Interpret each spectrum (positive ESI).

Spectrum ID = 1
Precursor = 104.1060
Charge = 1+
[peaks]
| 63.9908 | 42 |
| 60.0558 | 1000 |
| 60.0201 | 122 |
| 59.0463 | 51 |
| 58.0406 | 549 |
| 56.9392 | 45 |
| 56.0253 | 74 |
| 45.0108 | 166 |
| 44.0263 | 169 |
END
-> Likely Choline, C[N+](C)(C)CCO (C5H14NO, [M]+). Likely class: Organonitrogen compounds. A better scan would help confirm this. Elutes at 0.4 min.
Structure candidates for C5H14NO [M]+, most likely first: 0.80 Choline, C[N+](C)(C)CCO; 0.20 other

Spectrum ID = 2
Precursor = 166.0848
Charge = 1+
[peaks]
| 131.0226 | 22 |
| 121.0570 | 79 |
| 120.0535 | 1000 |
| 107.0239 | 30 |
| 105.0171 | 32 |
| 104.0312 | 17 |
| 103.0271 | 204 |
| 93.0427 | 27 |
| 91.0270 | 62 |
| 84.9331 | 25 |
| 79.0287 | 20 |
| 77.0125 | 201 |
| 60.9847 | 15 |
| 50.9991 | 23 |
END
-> Best ion formula, uncertain: C9H12NO2+. A better scan would help confirm this. Some main peaks are unassigned, so the spectrum may be mixed. Elutes at 1.4 min.

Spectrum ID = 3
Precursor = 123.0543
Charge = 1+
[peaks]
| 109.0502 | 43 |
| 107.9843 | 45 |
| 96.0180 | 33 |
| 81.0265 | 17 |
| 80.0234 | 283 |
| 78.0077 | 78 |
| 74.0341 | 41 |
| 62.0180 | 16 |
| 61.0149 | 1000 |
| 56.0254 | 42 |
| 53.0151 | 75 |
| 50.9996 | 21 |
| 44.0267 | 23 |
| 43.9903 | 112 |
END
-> The ion is C6H7N2O+. A better scan would help confirm this. Some main peaks are unassigned, so the spectrum may be mixed. Elutes at 0.6 min.

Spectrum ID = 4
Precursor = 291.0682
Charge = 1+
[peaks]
| 203.0277 | 28 |
| 171.9568 | 23 |
| 169.9595 | 115 |
| 165.9503 | 37 |
| 163.9511 | 91 |
| 161.0651 | 32 |
| 160.0041 | 108 |
| 159.0013 | 1000 | (C2H4N2NaO5+ (C8H8N2 lost))
| 142.9198 | 25 |
| 125.9934 | 48 | (C3N3O3+ (C7H12NNaO2 lost))
| 112.8693 | 39 |
| 84.0185 | 31 |
| 58.0406 | 91 |
END
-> Tentatively Inosine, O=c1nc[nH]c2c1ncn2C1OC(CO)C(O)C1O (C10H12N4O5, [M+Na]+). Likely class: Purine nucleosides. A better scan would help confirm this. Elutes at 0.7 min.
Structure candidates for C10H12N4O5 [M+Na]+, most likely first: 0.68 Inosine, O=c1nc[nH]c2c1ncn2C1OC(CO)C(O)C1O; 0.04 Allopurinol riboside, OCC1OC(n2ncc3c(O)ncnc32)C(O)C1O; 0.28 other

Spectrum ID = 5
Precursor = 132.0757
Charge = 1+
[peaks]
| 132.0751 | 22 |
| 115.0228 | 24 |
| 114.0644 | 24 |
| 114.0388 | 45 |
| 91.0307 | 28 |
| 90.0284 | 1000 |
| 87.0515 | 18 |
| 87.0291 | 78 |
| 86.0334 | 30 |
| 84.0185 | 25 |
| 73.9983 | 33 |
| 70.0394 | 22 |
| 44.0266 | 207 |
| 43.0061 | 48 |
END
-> Best ion formula, uncertain: C4H10N3O2+. Elutes at 0.4 min.

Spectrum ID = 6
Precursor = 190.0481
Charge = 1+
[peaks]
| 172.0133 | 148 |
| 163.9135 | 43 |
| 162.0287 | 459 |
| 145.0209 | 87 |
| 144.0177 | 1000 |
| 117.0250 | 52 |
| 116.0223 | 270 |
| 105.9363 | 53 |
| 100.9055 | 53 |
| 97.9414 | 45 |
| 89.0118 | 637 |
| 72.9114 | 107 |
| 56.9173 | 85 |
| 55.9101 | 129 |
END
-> Best ion formula, uncertain: C10H8NO3+. Some main peaks are unassigned, so the spectrum may be mixed. Elutes at 3.4 min.

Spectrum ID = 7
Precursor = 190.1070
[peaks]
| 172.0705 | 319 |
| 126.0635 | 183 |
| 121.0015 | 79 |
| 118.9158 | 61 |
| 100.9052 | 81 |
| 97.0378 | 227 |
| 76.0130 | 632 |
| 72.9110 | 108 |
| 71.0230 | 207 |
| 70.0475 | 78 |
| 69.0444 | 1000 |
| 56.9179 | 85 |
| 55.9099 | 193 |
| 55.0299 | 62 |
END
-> Not annotated. Elutes at 1.8 min.

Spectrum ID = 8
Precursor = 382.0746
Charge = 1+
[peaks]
| 252.0479 | 62 |
| 207.0229 | 90 |
| 206.0207 | 1000 | (C10H6O5+•)
| 188.0093 | 78 |
| 178.0239 | 361 |
| 161.0176 | 52 |
| 160.0124 | 423 |
| 132.0176 | 180 |
| 85.0017 | 58 |
END
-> Best ion formula, uncertain: C16H16NO10+. A better scan would help confirm this. Elutes at 3.0 min.

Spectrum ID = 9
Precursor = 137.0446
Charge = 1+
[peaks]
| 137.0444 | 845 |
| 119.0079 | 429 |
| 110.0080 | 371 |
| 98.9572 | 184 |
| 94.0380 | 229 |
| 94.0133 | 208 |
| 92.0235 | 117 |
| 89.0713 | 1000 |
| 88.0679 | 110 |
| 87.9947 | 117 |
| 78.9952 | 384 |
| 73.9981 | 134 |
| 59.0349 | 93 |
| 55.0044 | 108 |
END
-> The ion is C5H5N4O+. A better scan would help confirm this. Elutes at 0.7 min.

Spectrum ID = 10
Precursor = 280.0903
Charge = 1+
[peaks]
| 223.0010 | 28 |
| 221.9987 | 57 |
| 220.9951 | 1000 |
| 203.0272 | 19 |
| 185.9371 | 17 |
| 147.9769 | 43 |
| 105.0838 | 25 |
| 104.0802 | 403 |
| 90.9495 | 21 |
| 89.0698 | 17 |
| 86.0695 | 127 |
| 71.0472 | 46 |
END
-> The ion is C8H20NNaO6P+. A better scan would help confirm this. Some main peaks are unassigned, so the spectrum may be mixed. Elutes at 0.4 min.

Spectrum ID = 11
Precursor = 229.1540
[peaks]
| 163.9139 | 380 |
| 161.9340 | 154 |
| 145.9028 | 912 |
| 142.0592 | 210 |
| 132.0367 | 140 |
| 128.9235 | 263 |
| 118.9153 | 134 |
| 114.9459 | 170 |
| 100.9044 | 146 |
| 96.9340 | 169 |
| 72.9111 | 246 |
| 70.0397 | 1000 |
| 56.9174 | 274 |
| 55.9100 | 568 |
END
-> Best ion formula, uncertain: C11H21N2O3+. A better scan would help confirm this. Some main peaks are unassigned, so the spectrum may be mixed. Elutes at 1.0 min.

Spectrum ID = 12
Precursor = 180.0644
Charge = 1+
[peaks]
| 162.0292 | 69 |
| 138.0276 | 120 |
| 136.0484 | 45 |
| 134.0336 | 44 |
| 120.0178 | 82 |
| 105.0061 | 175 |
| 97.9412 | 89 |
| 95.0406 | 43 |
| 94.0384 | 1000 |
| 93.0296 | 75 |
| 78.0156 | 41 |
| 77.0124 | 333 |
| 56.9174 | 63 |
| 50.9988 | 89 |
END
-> The ion is C9H10NO3+. A better scan would help confirm this. Some main peaks are unassigned, so the spectrum may be mixed. Elutes at 3.6 min.

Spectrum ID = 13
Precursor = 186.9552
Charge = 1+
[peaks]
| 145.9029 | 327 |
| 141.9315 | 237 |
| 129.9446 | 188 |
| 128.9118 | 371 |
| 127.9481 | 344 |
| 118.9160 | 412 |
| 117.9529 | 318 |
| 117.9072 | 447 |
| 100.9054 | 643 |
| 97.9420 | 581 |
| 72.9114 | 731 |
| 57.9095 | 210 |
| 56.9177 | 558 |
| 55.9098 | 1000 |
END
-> Likely inorganic or metal-containing ion. Elutes at 0.0 min.

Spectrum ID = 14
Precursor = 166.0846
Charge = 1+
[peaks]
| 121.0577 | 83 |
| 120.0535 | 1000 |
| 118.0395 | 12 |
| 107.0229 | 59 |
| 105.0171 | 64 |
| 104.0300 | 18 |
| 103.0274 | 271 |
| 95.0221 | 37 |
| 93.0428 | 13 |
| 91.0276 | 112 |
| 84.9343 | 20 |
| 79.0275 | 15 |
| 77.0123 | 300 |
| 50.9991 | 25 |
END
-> Best ion formula, uncertain: C9H12NO2+. A better scan would help confirm this. Some main peaks are unassigned, so the spectrum may be mixed. Elutes at 1.4 min.

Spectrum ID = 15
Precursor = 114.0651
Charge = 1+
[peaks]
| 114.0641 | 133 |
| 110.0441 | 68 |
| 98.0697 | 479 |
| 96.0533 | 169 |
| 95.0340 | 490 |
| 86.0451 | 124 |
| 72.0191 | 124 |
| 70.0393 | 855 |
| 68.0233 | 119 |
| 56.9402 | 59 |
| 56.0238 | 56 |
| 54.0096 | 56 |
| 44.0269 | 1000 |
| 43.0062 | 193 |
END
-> Likely formula C4H7N3O ([M+H]+, ion C4H8N3O+). Elutes at 0.5 min.

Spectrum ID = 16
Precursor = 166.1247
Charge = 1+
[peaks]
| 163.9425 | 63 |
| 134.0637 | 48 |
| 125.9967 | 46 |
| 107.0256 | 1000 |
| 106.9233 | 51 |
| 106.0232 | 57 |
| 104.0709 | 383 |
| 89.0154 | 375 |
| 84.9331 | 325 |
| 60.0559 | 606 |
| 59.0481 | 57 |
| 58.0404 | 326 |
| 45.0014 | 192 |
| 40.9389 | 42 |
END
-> Unassigned. Elutes at 0.4 min.

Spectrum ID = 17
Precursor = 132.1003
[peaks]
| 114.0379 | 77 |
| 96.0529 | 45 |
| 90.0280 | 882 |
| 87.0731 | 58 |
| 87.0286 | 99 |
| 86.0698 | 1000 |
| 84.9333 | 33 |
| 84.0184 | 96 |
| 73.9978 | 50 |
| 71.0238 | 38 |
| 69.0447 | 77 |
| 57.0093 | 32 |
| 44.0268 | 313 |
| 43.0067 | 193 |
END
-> Best ion formula, uncertain: C6H14NO2+. A better scan would help confirm this. Some main peaks are unassigned, so the spectrum may be mixed. Elutes at 1.1 min.

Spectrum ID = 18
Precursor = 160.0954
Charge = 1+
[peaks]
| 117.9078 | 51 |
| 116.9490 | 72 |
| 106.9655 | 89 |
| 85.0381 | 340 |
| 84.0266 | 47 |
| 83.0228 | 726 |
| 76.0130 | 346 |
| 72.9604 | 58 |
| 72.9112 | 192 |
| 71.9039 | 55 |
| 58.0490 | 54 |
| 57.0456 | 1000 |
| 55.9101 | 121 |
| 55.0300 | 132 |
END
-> Best ion formula, uncertain: C7H14NO3+. Some main peaks are unassigned, so the spectrum may be mixed. Elutes at 3.1 min.

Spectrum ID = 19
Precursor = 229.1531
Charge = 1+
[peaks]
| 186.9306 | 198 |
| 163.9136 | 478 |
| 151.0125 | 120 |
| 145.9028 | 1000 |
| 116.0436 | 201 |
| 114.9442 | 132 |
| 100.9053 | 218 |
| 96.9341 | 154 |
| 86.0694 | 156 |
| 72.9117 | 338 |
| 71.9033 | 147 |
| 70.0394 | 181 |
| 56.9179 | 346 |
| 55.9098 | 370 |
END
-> The ion is C11H21N2O3+. A better scan would help confirm this. Some main peaks are unassigned, so the spectrum may be mixed. Elutes at 3.2 min.

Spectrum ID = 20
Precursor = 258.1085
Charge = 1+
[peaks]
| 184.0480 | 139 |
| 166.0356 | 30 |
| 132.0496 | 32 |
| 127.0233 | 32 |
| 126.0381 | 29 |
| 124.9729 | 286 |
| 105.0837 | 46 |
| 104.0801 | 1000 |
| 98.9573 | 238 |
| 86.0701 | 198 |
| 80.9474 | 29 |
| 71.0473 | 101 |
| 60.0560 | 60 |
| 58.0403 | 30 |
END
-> Best ion formula, uncertain: C8H21NO6P+. A better scan would help confirm this. Some main peaks are unassigned, so the spectrum may be mixed. Elutes at 0.6 min.

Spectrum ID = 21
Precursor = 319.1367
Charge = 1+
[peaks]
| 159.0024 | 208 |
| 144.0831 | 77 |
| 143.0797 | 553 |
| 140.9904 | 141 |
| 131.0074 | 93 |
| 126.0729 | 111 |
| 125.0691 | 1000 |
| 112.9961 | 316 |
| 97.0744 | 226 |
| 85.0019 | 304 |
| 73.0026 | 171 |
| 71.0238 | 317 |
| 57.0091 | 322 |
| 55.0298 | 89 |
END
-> Unassigned. Elutes at 3.5 min.

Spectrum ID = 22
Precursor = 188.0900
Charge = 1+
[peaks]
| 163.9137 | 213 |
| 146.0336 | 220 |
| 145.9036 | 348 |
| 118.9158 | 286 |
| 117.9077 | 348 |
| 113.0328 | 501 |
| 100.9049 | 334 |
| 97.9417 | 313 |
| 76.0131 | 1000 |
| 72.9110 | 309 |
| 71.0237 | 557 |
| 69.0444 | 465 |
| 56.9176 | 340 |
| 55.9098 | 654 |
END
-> No annotation. Elutes at 3.0 min.

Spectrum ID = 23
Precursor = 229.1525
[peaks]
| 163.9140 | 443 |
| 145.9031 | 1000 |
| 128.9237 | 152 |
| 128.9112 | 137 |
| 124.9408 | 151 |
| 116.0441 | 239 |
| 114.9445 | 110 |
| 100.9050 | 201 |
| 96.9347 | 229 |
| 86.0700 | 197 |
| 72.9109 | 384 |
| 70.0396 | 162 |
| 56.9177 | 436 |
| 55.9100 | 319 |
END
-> The ion is C11H21N2O3+. A better scan would help confirm this. Some main peaks are unassigned, so the spectrum may be mixed. Elutes at 3.3 min.

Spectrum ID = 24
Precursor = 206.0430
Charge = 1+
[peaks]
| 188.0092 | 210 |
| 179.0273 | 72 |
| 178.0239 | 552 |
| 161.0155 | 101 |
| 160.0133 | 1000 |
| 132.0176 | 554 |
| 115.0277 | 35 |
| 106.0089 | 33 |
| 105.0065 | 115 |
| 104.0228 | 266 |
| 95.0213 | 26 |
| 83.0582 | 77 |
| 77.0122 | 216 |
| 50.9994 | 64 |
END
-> The ion is C10H8NO4+. A better scan would help confirm this. Some main peaks are unassigned, so the spectrum may be mixed. Elutes at 3.2 min.

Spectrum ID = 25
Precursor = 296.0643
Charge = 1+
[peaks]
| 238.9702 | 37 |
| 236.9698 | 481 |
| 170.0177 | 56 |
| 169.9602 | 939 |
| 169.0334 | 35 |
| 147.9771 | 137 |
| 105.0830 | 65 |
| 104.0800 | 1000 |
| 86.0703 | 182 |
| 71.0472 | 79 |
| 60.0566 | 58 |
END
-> The ion is C8H20KNO6P+. A better scan would help confirm this. Some main peaks are unassigned, so the spectrum may be mixed. Elutes at 0.4 min.

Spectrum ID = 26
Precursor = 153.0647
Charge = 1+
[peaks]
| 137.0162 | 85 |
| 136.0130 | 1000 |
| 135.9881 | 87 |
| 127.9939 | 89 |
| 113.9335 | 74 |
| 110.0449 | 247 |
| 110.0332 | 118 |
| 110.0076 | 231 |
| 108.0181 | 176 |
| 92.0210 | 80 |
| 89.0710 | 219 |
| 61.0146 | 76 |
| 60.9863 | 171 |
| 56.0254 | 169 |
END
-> The ion is C7H9N2O2+. A better scan would help confirm this. Some main peaks are unassigned, so the spectrum may be mixed. Elutes at 0.8 min.

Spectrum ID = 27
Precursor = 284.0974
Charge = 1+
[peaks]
| 201.9918 | 65 |
| 197.8781 | 35 |
| 155.0556 | 49 | (C5H7N4O2+ (C5H7NO3 lost))
| 153.0348 | 57 |
| 153.0135 | 60 |
| 152.0302 | 1000 |
| 151.0548 | 30 |
| 150.0514 | 105 | (C3H8N3O4+ (C7H6N2O lost))
| 135.9890 | 34 |
| 135.0030 | 314 | (C2H3N2O5+ (C8H11N3 lost))
| 125.9948 | 121 |
| 122.0326 | 63 |
| 110.0070 | 97 |
| 70.0395 | 113 |
END
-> Likely formula C10H13N5O5 ([M+H]+, ion C10H14N5O5+). Likely class: Purine nucleosides. A better scan would help confirm this. Elutes at 1.0 min.
Structure candidates for C10H13N5O5 [M+H]+, most likely first: 0.35 Guanosine, Nc1nc2c(ncn2C2OC(CO)C(O)C2O)c(=O)[nH]1; 0.65 other

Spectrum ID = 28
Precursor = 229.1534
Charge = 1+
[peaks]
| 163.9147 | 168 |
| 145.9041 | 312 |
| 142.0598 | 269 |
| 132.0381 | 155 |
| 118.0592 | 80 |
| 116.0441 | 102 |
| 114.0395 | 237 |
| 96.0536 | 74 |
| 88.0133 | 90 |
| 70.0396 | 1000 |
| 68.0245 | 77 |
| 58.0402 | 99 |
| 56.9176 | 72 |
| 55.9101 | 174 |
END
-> Best ion formula, uncertain: C11H21N2O3+. A better scan would help confirm this. Some main peaks are unassigned, so the spectrum may be mixed. Elutes at 0.8 min.

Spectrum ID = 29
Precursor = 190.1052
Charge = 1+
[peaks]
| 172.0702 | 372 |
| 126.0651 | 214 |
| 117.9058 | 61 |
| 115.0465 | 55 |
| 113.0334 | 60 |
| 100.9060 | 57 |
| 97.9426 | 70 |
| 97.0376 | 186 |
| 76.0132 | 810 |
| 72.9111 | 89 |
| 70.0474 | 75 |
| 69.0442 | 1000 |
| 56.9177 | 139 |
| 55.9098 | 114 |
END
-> Unassigned. Elutes at 1.6 min.

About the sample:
Organism: Mus musculus
MS platform: impact II
Method: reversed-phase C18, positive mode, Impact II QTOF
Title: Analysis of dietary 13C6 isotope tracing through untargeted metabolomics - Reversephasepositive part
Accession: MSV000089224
